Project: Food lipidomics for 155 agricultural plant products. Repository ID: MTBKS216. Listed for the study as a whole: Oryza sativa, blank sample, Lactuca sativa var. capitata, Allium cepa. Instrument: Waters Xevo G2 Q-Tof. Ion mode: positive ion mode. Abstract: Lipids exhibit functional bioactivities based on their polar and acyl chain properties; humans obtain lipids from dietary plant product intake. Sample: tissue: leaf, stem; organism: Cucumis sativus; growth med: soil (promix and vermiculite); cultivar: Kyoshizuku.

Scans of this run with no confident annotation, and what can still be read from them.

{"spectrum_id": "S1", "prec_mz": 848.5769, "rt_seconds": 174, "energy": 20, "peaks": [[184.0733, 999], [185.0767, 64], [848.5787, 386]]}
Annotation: Probably PC 40:7;O, C48H82NO9P, as [M+H]+.
Fragment ions: 184.0733: C5H15NO4P+; 848.5787: C48H83NO9P+ (precursor)

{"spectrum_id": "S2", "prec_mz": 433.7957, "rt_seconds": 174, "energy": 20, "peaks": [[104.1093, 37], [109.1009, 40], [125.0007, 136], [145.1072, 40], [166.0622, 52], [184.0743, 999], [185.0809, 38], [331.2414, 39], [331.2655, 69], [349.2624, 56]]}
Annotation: Likely multiply charged ion. This ion alone may not settle the call.

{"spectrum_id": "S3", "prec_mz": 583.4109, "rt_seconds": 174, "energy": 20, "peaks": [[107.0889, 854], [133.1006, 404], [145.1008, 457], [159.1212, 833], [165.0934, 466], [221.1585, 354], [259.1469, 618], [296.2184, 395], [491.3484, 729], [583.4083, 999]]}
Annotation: Best ion formula, uncertain: C40H55O3+. This scan alone may not settle the call. Much of the strong signal is not assigned to this ion.

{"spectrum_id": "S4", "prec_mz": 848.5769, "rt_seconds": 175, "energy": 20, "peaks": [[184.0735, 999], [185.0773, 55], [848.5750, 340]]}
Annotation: Probably PC 40:7;O, C48H82NO9P, as [M+H]+.
Fragment ions: 184.0735: C5H15NO4P+; 848.5750: C48H83NO9P+ (precursor)

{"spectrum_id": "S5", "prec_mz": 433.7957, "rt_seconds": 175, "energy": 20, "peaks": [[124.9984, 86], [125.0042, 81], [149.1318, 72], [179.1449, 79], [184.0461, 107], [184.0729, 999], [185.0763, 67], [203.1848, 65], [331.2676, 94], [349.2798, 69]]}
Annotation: Likely multiply charged ion. This ion alone may not settle the call.

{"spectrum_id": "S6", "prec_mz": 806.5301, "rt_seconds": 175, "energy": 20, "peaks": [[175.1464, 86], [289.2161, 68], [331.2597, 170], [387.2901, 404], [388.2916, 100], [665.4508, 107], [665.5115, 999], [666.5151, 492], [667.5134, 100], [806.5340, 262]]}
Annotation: Best ion formula, uncertain: C45H77NO9P+.
Fragment ions: 175.1464: C13H19+; 289.2161: C19H29O2+; 331.2597: C22H35O2+; 387.2901: C25H39O3+; 665.4508: C38H66O7P+ loss of C7H11NO2; 806.5340: C45H77NO9P+ (precursor)

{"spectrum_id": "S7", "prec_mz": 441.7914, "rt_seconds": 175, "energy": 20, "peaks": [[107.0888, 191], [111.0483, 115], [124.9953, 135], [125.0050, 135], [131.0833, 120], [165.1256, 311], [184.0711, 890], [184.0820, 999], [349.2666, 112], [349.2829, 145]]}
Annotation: Likely multiply charged ion. This ion alone may not settle the call.

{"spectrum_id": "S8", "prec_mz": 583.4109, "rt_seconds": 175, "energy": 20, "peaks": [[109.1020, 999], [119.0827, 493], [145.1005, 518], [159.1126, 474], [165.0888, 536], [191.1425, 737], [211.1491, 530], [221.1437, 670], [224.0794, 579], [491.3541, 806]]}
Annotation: Best ion formula, uncertain: C40H55O3+. This scan alone may not settle the call. Much of the strong signal is not assigned to this ion.

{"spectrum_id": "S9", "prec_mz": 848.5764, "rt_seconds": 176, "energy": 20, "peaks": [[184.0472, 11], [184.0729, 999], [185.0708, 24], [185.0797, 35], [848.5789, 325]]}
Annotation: Probably PC 40:7;O, C48H82NO9P, as [M+H]+. This scan alone may not settle the call.
Fragment ions: 184.0729: C5H15NO4P+; 848.5789: C48H83NO9P+ (precursor)

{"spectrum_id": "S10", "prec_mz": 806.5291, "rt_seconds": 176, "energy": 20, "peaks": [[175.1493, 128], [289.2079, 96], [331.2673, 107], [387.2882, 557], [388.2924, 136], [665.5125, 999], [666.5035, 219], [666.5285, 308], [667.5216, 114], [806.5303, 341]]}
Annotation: Best ion formula, uncertain: C45H77NO9P+. This scan alone may not settle the call.

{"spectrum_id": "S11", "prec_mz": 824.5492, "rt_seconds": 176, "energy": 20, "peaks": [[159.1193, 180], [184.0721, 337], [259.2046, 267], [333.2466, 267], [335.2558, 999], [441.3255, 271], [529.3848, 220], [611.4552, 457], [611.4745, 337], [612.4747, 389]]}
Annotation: Formula: undetermined. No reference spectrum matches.

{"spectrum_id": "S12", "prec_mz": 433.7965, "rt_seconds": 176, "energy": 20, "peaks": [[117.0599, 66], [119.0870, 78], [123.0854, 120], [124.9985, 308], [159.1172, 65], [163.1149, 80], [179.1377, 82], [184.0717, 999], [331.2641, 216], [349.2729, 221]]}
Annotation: Likely multiply charged ion. This ion alone may not settle the call.

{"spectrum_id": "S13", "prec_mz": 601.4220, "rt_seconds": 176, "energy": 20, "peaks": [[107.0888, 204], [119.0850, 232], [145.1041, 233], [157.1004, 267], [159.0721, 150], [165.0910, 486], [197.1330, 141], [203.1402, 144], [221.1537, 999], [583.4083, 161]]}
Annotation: Best ion formula, uncertain: C40H57O4+.
Fragment ions: 119.0850: C9H11+; 157.1004: C12H13+; 165.0910: C10H13O2+; 197.1330: C15H17+; 221.1537: C14H21O2+; 583.4083: C40H55O3+ loss of H2O

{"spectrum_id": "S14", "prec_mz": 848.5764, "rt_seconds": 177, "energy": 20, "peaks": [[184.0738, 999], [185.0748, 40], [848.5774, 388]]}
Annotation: Probably PC 40:7;O, C48H82NO9P, as [M+H]+.

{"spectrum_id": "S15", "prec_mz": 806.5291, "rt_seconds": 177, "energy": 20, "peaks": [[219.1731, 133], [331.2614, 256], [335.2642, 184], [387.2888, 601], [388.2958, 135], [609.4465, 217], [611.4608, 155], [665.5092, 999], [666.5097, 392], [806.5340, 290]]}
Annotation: Best ion formula, uncertain: C45H77NO9P+.
Fragment ions: 219.1731: C15H23O+; 331.2614: C22H35O2+; 387.2888: C25H39O3+; 806.5340: C45H77NO9P+ (precursor)

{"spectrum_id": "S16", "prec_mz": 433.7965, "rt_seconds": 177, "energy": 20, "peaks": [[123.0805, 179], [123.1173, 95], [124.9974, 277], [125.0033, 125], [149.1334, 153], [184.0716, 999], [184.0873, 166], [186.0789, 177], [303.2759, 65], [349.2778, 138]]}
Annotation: Likely multiply charged ion. This ion alone may not settle the call.

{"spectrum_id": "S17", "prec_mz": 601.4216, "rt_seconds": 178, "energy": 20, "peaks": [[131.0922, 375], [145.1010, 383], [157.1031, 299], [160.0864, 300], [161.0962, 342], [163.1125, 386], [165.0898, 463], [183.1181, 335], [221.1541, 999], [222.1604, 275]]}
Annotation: The ion is C40H57O4+. Likely class: Prenol lipids. This scan alone may not settle the call.
Fragment ions: 145.1010: C11H13+; 161.0962: C11H13O+; 163.1125: C11H15O+; 165.0898: C10H13O2+; 183.1181: C14H15+; 221.1541: C14H21O2+

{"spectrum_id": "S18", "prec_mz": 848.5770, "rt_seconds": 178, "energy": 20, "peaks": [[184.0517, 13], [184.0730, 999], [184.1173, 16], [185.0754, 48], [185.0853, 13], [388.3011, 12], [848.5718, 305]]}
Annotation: Probably PC 40:7;O, C48H82NO9P, as [M+H]+.
Fragment ions: 184.0730: C5H15NO4P+; 848.5718: C48H83NO9P+ (precursor)

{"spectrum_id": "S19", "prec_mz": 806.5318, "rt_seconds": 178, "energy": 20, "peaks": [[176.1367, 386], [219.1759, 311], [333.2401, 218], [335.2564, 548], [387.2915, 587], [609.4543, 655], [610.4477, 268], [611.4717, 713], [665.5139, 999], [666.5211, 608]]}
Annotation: Best ion formula, uncertain: C45H77NO9P+. Likely class: Glycerophospholipids.
Fragment ions: 219.1759: C15H23O+; 333.2401: C21H33O3+; 335.2564: C21H35O3+; 387.2915: C25H39O3+; 665.5139: C43H69O5+ loss of C2H8NO4P; 666.5211: C39H73NO5P+ loss of C6H4O4

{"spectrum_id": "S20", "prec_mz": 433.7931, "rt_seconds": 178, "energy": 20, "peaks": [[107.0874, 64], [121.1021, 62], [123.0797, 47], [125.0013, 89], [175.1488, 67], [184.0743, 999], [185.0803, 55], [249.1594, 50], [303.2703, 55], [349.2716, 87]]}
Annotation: Likely multiply charged ion. This ion alone may not settle the call.

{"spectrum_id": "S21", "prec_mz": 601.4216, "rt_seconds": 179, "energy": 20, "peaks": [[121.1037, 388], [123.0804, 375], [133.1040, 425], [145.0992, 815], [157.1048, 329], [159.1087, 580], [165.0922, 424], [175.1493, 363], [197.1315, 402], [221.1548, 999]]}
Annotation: Best ion formula, uncertain: C40H57O4+. Much of the strong signal is not assigned to this ion.

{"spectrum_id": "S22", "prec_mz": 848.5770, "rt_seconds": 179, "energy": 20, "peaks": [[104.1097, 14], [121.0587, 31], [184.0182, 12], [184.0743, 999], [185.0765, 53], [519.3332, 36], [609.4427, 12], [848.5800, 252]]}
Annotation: Probably PC 40:7;O, C48H82NO9P, as [M+H]+. This scan alone may not settle the call.

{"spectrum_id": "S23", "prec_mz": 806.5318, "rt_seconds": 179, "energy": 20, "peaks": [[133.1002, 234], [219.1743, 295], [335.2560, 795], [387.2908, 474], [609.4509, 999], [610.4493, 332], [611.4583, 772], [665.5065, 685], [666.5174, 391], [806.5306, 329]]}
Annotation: Best ion formula, uncertain: C45H77NO9P+. This scan alone may not settle the call.
Fragment ions: 133.1002: C10H13+; 219.1743: C15H23O+; 335.2560: C21H35O3+; 387.2908: C25H39O3+; 666.5174: C39H73NO5P+ loss of C6H4O4; 806.5306: C45H77NO9P+ (precursor)

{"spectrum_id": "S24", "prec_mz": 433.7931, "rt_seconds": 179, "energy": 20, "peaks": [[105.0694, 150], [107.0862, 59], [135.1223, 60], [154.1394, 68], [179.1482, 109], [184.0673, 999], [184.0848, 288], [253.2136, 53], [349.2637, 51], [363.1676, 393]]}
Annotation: Likely multiply charged ion. This ion alone may not settle the call.

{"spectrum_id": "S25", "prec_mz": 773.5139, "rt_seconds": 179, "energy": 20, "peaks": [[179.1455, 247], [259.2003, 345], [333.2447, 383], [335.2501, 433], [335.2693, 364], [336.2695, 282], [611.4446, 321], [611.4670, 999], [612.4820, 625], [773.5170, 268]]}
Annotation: Losses from the precursor: C6H10O5 to 611.4670. Formula: undetermined. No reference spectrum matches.

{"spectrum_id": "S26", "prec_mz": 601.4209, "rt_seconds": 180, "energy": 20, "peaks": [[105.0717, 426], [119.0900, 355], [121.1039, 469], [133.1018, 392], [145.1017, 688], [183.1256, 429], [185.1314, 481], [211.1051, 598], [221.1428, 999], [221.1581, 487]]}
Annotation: The ion is C40H57O4+. This scan alone may not settle the call. Much of the strong signal is not assigned to this ion.

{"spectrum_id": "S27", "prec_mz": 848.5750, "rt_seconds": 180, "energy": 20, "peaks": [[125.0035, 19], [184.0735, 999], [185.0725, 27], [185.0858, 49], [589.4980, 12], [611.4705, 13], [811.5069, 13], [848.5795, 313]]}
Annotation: Probably PC 40:7;O, C48H82NO9P, as [M+H]+.
Fragment ions: 184.0735: C5H15NO4P+; 848.5795: C48H83NO9P+ (precursor)

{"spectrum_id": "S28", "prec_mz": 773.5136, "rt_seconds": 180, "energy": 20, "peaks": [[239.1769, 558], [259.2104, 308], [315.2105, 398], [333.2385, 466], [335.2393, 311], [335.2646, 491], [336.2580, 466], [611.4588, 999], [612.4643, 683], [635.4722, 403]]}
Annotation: Losses from the precursor: C6H10O5 to 611.4588. Formula: undetermined. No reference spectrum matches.

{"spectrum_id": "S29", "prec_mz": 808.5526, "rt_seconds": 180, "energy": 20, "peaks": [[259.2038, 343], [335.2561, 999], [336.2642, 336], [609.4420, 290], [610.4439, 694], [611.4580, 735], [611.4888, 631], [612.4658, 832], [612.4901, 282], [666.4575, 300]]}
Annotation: Best ion formula, uncertain: C45H79NO9P+. This scan alone may not settle the call.
Fragment ions: 259.2038: C18H27O+; 335.2561: C21H35O3+; 336.2642: C17H39NO3P+

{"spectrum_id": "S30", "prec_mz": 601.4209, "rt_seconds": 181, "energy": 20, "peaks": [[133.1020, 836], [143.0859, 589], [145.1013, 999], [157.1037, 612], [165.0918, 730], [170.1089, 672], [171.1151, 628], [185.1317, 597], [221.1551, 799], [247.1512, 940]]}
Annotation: Best ion formula, uncertain: C40H57O4+.
Fragment ions: 133.1020: C10H13+; 143.0859: C11H11+; 145.1013: C11H13+; 165.0918: C10H13O2+; 171.1151: C13H15+; 185.1317: C14H17+; 221.1551: C14H21O2+

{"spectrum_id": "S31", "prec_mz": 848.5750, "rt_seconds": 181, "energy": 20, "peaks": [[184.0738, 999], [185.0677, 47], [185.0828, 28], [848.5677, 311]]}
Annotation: Probably PC 40:7;O, C48H82NO9P, as [M+H]+. This scan alone may not settle the call.

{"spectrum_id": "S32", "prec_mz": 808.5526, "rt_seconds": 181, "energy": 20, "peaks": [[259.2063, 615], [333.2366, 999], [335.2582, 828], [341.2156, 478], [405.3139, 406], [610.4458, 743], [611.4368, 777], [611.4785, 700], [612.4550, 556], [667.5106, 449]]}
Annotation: Probably PE 40:6;O, C45H78NO9P, as [M+H]+. This scan alone may not settle the call.
Fragment ions: 259.2063: C18H27O+; 335.2582: C21H35O3+

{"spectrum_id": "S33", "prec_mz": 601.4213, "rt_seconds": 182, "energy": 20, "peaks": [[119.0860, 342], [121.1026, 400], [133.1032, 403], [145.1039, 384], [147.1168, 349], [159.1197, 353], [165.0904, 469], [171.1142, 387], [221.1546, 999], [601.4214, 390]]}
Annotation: Best ion formula, uncertain: C40H57O4+.

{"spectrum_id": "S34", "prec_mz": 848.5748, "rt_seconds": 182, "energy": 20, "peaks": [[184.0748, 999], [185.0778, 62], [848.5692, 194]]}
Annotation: Probably PC 40:7;O, C48H82NO9P, as [M+H]+.
